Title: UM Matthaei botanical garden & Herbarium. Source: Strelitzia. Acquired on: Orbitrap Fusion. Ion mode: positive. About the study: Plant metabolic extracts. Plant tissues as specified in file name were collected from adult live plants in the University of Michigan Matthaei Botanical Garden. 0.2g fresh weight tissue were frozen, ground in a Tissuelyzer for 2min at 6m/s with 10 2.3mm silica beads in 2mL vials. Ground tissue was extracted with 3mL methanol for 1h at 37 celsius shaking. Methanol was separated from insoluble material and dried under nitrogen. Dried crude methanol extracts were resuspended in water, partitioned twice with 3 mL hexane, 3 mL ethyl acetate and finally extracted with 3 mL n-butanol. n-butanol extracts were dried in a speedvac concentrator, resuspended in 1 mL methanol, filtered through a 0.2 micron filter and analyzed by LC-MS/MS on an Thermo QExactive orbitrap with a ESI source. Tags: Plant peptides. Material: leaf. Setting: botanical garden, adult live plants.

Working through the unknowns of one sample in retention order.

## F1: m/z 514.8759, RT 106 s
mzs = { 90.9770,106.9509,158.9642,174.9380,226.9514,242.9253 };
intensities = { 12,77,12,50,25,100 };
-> Likely inorganic or metal-containing ion.

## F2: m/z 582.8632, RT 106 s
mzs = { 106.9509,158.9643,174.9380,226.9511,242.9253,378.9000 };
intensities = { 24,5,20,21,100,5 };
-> Likely inorganic or metal-containing ion.

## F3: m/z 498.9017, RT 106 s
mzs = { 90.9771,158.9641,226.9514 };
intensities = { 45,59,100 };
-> Likely salt cluster ion: C7H3O10F6Na6+.

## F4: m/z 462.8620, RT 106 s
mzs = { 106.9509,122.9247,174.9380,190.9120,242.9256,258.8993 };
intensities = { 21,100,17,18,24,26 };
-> Likely inorganic or metal-containing ion.

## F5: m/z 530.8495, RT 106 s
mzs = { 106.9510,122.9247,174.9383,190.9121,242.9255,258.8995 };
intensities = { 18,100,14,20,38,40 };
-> Likely inorganic or metal-containing ion.

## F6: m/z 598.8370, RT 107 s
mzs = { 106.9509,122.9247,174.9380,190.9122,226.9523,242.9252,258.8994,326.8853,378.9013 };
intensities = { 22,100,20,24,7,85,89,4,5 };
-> Likely inorganic or metal-containing ion.

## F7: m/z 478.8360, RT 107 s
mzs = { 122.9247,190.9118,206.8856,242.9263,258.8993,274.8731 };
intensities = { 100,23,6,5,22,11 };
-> Likely inorganic or metal-containing ion.

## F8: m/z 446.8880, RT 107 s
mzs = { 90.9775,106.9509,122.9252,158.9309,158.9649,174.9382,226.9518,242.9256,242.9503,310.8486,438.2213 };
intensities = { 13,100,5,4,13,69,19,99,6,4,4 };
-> Likely inorganic or metal-containing ion.

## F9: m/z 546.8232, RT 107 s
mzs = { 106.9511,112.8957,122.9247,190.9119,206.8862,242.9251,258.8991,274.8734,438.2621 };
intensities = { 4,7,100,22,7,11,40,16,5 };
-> Likely inorganic or metal-containing ion.

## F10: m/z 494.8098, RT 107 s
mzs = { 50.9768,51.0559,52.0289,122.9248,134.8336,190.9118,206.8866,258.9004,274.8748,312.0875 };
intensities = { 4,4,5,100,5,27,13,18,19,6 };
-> Likely inorganic or metal-containing ion.

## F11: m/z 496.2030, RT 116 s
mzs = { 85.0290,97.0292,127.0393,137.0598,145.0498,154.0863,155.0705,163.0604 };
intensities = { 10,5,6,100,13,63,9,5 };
annotation = ["C4H5O2+","C5H5O2+","C6H7O3+","C8H9O2+","C6H9O4+","C8H12NO2+","C8H11O3+","C6H11O5+"]
-> Best ion formula, uncertain: C20H34NO13+. This scan alone may not settle the call.

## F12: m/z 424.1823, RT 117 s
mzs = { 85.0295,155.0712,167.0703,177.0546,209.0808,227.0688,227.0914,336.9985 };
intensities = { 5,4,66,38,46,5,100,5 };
annotation = ["C4H5O2+","C8H11O3+","C9H11O3+","C10H9O3+","C11H13O4+","","C11H15O5+ (loss of C6H15NO6)",""]
-> [M+NH4]+ of C17H26O11; a weak lead is COc1cc(C(O)C(CO)OC2OC(CO)C(O)C(O)C2O)cc(OC)c1O or something close to it.
Chance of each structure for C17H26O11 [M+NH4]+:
  COc1cc(C(O)C(O)CO)cc(OC)c1OC1OC(CO)C(O)C(O)C1O: 0.15
  COc1cc(C(O)C(CO)OC2OC(CO)C(O)C(O)C2O)cc(OC)c1O: 0.13
  COc1cc(C(OC2OC(CO)C(O)C(O)C2O)C(O)CO)cc(OC)c1O: 0.12
  COc1cc(C(O)C(O)COC2OC(CO)C(O)C(O)C2O)cc(OC)c1O: 0.03
  not listed: 0.57

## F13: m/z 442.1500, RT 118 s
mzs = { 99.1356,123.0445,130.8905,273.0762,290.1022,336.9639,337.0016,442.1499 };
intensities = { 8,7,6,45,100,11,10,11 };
annotation = ["","C7H7O2+","","C15H13O5+ (loss of C8H11NO3)","C15H16NO5+ (loss of C8H8O3)","","","C23H24NO8+ precursor"]
-> Ion formula C23H24NO8+; adduct and structure open. This scan alone may not settle the call.

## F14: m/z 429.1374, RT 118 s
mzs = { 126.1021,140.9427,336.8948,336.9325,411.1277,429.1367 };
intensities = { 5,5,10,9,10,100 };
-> Best ion formula, uncertain: C17H26NaO11+. This scan alone may not settle the call.

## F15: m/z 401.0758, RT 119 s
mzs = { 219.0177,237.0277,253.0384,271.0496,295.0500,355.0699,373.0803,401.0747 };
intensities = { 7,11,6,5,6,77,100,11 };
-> Neutral losses: CO to 373.0803, CH2O2 to 355.0699.

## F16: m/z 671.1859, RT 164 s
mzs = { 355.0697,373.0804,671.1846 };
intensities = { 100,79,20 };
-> Likely siloxane background ion.

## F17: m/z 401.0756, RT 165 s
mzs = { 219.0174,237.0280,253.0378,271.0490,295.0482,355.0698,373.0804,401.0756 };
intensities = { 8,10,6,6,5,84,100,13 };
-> Likely metal adduct ion. This scan alone may not settle the call.

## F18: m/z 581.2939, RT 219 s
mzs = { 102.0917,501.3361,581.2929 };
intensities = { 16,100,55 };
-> Neutral losses: SO3 to 501.3361. By mass alone: 102.0917 C5H12NO+.

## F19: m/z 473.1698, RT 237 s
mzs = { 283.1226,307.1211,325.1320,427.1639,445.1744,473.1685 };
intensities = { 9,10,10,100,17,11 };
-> Neutral losses: CO to 445.1744, CH2O2 to 427.1639. Formula candidates: C27H25N2O6+ (score 0.65, explains 79%). Top candidate: [M+H]+ of C27H24N2O6. Assuming C27H25N2O6+: fragments: 445.1744 C26H25N2O5+, 427.1639 C26H23N2O4+, 283.1226 C20H15N2+.

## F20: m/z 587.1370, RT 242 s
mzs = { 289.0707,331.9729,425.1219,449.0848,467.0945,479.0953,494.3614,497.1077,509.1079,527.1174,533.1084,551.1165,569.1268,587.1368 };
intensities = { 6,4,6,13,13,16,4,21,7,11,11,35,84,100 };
annotation = ["C15H13O6+","","","","C22H20NaO10+ (loss of C4H8O4)","","","","","C24H24NaO12+ (loss of C2H4O2)","","","C26H26NaO13+ (loss of H2O)","C26H28NaO14+ precursor"]
-> [M+Na]+ of C26H28O14; best candidate, uncertain: Schaftoside, O=c1cc(-c2ccc(O)cc2)oc2c(C3OCC(O)C(O)C3O)c(O)c(C3OC(CO)C(O)C(O)C3O)c(O)c12. Likely class: Flavonoids.
Chance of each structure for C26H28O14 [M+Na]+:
  Schaftoside, O=c1cc(-c2ccc(O)cc2)oc2c(C3OCC(O)C(O)C3O)c(O)c(C3OC(CO)C(O)C(O)C3O)c(O)c12: 0.61
  Isoschaftoside, O=c1cc(-c2ccc(O)cc2)oc2c(C3OC(CO)C(O)C(O)C3O)c(O)c(C3OCC(O)C(O)C3O)c(O)c12: 0.11
  COc1ccc(-c2cc(=O)c3c(O)c(C4OCC(O)C(O)C4O)c(O)c(C4OCC(O)C(O)C4O)c3o2)cc1O: 0.03
  not listed: 0.25

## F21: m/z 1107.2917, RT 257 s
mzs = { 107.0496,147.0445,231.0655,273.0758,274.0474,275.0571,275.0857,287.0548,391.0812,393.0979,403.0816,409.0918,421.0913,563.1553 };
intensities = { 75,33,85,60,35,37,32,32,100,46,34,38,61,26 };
annotation = ["C7H7O+","C9H7O2+","C13H11O4+","C15H13O5+","C14H10O6+•","","","C15H11O6+","C22H15O7+","C22H17O7+","C23H15O7+","C22H17O8+","C23H17O8+",""]
-> Best ion formula, uncertain: C60H51O21+. Likely class: Flavonoids.

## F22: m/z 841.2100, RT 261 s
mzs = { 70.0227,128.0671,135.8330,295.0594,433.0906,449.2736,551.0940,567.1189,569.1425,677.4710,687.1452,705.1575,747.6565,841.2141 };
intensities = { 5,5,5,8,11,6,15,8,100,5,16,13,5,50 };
annotation = ["","","","","","","C29H20NaO10+","C37H20NaO5+","","","C37H28NaO12+ (loss of C8H10O3)","","","C45H38NaO15+ precursor"]
-> Best ion formula, uncertain: C45H38NaO15+. Likely class: Flavonoids.

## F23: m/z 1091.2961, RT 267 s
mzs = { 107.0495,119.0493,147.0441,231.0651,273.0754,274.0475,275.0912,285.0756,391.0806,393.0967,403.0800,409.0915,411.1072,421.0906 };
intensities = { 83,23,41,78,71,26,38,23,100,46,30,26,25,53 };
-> By mass alone: 107.0495 C7H7O+.

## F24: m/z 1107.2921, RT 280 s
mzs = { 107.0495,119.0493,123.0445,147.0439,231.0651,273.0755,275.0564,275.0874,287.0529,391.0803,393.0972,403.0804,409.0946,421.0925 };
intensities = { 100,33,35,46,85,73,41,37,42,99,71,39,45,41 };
annotation = ["C7H7O+","C8H7O+","C7H7O2+","C9H7O2+","C13H11O4+","C15H13O5+","C14H11O6+","","","C22H15O7+","C22H17O7+","C23H15O7+","","C23H17O8+"]
-> Best ion formula, uncertain: C60H51O21+. Likely class: Flavonoids.

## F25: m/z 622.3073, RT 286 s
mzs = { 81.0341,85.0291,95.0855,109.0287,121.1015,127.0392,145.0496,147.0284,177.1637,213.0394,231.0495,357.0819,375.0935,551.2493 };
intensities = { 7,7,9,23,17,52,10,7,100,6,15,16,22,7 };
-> By mass alone: 127.0392 C6H7O3+, 121.1015 C9H13+, 109.0287 C6H5O2+, 95.0855 C7H11+, 85.0291 C4H5O2+, 81.0341 C5H5O+.

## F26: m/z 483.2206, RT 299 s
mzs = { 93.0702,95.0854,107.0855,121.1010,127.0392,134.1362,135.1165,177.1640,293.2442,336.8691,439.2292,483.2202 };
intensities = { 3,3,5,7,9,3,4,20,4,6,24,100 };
annotation = ["C7H9+","C7H11+","C8H11+","C9H13+","C6H7O3+","","C10H15+","C13H21+","","","","C24H35O10+ precursor"]
-> Best ion formula, uncertain: C24H35O10+. This scan alone may not settle the call.

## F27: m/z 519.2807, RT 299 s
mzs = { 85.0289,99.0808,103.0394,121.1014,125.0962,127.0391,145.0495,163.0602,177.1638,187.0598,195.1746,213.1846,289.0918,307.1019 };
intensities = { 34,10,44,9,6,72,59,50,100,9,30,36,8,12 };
annotation = ["C4H5O2+","C6H11O+","C4H7O3+","C9H13+","C8H13O+","C6H7O3+","C6H9O4+","C6H11O5+","C13H21+","C8H11O5+","C13H23O+","C13H25O2+","C12H17O8+","C12H19O9+"]
-> Likely formula C25H42O11 ([M+H]+, ion C25H43O11+).

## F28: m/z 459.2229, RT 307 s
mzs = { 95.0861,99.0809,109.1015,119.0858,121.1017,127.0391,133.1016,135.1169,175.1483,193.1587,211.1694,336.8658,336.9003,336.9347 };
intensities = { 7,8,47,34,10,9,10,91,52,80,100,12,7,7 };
annotation = ["C7H11+","C6H11O+","C8H13+","C9H11+","C9H13+","C6H7O3+","C10H13+","C10H15+","C13H19+","C13H21O+","C13H23O2+","","",""]
-> [M+H]+ of C22H34O10; a weak lead is CC1=CC(=O)CC(C)(C)C1CCC(C)OC1OC(COC(=O)CC(=O)O)C(O)C(O)C1O or something close to it. Likely class: Fatty Acyls.
Chance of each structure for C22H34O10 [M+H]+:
  CC1=CC(=O)CC(C)(C)C1CCC(C)OC1OC(COC(=O)CC(=O)O)C(O)C(O)C1O: 0.68
  not listed: 0.32

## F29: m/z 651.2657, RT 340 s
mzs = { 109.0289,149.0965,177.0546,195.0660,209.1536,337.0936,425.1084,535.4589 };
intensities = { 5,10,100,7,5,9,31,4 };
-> Formula candidates: C32H43O14+ (score 0.86, explains 88%). Top candidate: [M+H]+ of C32H42O14. Assuming C32H43O14+: main product ions: 425.1084 C19H21O11+, 337.0936 C16H17O8+, 209.1536 C13H21O2+, 195.0660 C10H11O4+, 177.0546 C10H9O3+, 149.0965 C10H13O+, 109.0289 C6H5O2+.
